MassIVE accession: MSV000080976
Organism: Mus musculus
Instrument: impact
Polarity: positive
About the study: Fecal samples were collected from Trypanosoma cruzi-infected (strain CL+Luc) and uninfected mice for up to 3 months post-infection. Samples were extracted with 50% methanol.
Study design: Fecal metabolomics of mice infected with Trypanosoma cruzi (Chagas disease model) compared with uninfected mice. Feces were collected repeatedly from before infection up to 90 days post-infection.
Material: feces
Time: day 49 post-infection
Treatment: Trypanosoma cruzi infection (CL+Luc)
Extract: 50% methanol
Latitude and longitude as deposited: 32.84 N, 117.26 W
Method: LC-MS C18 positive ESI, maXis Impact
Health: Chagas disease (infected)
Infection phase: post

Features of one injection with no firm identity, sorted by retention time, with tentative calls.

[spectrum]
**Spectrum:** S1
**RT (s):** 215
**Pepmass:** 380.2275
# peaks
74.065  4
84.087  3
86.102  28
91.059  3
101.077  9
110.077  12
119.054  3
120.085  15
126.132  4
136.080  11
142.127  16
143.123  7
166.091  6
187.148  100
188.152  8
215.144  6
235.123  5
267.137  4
Ranked ion formulas (unconfirmed): C21H34NO3S+, score 0.30. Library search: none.

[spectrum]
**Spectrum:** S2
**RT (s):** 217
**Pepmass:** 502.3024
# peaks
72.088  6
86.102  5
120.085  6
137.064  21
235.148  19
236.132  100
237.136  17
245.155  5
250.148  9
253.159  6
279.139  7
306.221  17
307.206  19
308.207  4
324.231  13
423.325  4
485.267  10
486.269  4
Ranked ion formulas (unconfirmed): C29H44NO4S+, score 0.22. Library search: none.

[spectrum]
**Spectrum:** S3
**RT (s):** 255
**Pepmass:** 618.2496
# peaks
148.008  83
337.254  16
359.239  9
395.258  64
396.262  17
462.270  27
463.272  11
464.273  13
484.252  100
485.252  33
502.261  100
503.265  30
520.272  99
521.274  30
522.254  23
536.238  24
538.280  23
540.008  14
Best ion formula, uncertain: C26H46NNaO10PS+.
Ranked candidates for C26H46NO10PS [M+Na]+: CC(CCC(=O)NCCS(=O)(=O)O)C1CCC2C3C(O)CC4CC(OP(=O)(O)O)CCC4(C)C3CC(O)C12C, p=0.15; none of these, p=0.85
Annotated peaks: 520.272: C26H43NNaO6S+

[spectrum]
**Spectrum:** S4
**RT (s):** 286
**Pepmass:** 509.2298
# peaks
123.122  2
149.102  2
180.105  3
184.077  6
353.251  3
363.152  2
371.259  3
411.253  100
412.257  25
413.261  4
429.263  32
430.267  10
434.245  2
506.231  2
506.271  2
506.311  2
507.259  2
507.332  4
Neutral losses: HPO3 to 429.263, H3PO4 to 411.253. Formula: undetermined. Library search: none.

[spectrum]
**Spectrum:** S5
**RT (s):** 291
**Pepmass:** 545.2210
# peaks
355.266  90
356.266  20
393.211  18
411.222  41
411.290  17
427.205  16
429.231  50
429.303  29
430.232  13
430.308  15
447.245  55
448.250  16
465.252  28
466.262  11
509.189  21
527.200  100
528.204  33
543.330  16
Neutral losses: HPO3 to 465.252, H3PO4 to 447.245. Formula: undetermined. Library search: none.

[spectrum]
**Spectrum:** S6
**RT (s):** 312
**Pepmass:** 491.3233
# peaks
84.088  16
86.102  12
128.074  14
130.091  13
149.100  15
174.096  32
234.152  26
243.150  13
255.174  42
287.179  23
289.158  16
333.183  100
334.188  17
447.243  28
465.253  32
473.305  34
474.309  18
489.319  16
Formula: undetermined. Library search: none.

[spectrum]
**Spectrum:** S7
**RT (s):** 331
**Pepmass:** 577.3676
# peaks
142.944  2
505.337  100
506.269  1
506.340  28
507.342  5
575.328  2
Ranked ion formulas (unconfirmed): C33H54O6P+, score 0.14. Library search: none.

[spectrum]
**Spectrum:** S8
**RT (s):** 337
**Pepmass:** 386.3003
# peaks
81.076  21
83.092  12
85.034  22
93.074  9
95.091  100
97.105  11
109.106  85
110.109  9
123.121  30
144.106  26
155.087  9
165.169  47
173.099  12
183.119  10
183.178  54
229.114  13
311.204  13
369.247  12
Fragments with one fitting formula: 155.087 C12H11+. Formula: undetermined. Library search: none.

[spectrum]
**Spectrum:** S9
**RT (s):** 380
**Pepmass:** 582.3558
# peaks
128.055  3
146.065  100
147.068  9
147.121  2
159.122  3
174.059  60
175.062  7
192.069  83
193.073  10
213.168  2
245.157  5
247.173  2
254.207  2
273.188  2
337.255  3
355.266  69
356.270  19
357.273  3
Best ion formula, uncertain: C30H50N3O6S+. What was isolated is the M+2 isotope of that ion.

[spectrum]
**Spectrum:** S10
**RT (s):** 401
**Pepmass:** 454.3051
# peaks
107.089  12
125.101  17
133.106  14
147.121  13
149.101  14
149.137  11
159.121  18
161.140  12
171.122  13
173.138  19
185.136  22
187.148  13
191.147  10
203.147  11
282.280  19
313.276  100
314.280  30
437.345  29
Fragments with one fitting formula: 161.140 C6H17N4O+. Formula: undetermined. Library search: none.

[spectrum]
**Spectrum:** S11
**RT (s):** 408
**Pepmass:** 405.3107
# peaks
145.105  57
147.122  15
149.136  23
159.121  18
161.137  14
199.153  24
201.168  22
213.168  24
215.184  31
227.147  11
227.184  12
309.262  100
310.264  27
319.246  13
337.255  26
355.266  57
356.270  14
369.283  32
Best ion formula, uncertain: C27H42NaO+. This ion alone may not settle the call. Much of the strong signal is not assigned to this ion.

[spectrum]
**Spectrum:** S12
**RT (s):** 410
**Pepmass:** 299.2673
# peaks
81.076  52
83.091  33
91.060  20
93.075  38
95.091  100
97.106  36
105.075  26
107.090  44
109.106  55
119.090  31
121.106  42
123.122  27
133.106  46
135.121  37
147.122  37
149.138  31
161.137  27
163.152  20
Formula: undetermined. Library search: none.

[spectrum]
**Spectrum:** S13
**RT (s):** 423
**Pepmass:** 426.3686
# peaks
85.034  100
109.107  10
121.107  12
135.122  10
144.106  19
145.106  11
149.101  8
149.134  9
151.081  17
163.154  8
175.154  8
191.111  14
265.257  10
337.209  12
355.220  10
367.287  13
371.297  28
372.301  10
Fragments with one fitting formula: 149.134 C11H17+. Formula: undetermined. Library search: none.

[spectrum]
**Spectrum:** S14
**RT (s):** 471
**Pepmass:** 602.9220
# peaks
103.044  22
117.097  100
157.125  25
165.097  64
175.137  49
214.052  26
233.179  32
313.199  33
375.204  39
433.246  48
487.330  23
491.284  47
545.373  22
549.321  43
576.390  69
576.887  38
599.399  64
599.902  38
Fragments with one fitting formula: 157.125 C9H17O2+. Formula: undetermined. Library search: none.

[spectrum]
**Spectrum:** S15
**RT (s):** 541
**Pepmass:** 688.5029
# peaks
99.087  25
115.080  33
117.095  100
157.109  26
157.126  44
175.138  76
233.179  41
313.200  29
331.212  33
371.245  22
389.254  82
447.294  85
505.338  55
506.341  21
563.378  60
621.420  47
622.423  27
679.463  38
Best ion formula, uncertain: C37H70NO10+. The call may need more than this one scan.
Annotated peaks: 563.378: C29H55O10+; 505.338: C26H49O9+; 447.294: C23H43O8+; 389.254: C20H37O7+; 371.245: C20H35O6+; 331.212: C17H31O6+; 313.200: C17H29O5+

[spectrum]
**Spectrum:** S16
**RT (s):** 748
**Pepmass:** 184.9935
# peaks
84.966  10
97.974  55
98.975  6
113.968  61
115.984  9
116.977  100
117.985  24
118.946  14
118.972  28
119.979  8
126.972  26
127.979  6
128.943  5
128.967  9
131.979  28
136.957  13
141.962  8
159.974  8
Likely inorganic or metal-containing ion.
